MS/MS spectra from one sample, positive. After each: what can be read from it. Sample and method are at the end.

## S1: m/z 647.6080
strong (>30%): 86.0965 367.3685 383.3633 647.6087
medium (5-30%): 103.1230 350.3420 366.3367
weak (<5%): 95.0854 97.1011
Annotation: Best ion formula, uncertain: C41H79N2O3+. tR 8.0 min.
Peak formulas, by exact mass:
647.6087 = precursor
383.3633 = C23H47N2O2+
367.3685 = C23H47N2O+
366.3367 = C23H44NO2+
350.3420 = C23H44NO+
103.1230 = C5H15N2+
86.0965 = C5H12N+

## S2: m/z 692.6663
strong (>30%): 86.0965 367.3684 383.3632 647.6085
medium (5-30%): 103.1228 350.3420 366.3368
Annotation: Losses from the precursor: C2H7N to 647.6085. Small ions: 103.1228 C5H15N2+, 86.0965 C5H12N+. Tentative formulas, best first: C43H86N3O3+ (score 0.24, explains 98%). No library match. tR 8.0 min.

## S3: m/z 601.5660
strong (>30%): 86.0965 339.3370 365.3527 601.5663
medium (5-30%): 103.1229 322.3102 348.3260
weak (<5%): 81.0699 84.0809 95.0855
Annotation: C39H73N2O2+; most likely C39H72N2O2 as [M+H]+. No structure assigned. tR 8.1 min.
Peak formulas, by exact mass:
601.5663 = precursor
365.3527 = C23H45N2O+
348.3260 = C23H42NO+
339.3370 = C21H43N2O+
322.3102 = C21H40NO+
103.1229 = C5H15N2+
86.0965 = C5H12N+
Candidates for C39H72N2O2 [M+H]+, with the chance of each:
CCCCCC=CCC=CCCCCCCCC(=O)NCCCCCNC(=O)CCCCCCCC=CCCCCCC (in silico) (0.21)
something else (0.79)

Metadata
Organism: Homo sapiens
Mass spectrometer: Q Exactive
This injection: material: tooth powder; method: C18 reverse phase, ESI positive, Q Exactive; extract: methanol-water (1:1); clinical group: no disease reported
Project: phase2 1000 teeth
Keywords: Teeth, Stains
